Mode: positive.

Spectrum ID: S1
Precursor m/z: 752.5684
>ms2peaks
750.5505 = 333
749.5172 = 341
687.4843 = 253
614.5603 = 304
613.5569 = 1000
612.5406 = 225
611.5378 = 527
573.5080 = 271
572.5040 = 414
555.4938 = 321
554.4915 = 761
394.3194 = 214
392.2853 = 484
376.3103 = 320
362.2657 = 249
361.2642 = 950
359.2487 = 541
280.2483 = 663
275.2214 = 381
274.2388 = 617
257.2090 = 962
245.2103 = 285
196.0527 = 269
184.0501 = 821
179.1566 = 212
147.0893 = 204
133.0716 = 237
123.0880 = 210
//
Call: Assigned ions: 613.5569 C41H73O3+, 554.4915 C37H64NO2+. Tentative composition C43H78NO9+. tR 9.4 min.

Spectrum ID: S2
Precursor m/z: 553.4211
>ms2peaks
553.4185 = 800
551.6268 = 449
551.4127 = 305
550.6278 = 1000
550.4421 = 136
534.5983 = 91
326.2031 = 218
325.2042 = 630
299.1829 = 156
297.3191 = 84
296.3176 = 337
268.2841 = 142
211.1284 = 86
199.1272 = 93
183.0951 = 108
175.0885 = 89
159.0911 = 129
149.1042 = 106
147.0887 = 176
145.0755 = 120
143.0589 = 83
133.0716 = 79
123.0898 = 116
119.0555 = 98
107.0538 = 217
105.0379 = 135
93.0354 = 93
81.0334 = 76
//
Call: Fragments with one fitting formula: 81.0334 C5H5O+. tR 9.6 min.

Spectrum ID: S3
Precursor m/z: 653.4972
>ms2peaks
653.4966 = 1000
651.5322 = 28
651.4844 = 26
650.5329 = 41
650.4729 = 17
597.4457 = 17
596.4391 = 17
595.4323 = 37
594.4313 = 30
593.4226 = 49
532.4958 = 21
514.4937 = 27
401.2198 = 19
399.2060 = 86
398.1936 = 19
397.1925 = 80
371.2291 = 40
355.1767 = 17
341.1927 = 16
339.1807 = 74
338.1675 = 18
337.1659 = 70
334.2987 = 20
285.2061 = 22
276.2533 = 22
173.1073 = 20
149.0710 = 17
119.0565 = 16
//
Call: Unassigned. tR 9.6 min.

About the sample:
Sample origin: Sarcophyton glaucum
Mass spectrometer: maXis
Study design: Crude extracts of Sarcophyton soft corals collected around Palau were profiled by LC-MS/MS to explore cembranoid diterpene chemistry. Samples cover two species and genetic clades from several reef sites, alongside reference cembranoid standards and blanks.
Latitude and longitude as deposited: 7.70 N, 134.56 E
Material: soft coral crude extract
Strain: S. glaucum clade D
Extract: dichloromethane-methanol (1:1)
Method: C18 reverse phase, ESI positive, maXis
Project: Sarcophyton coral samples from Palau
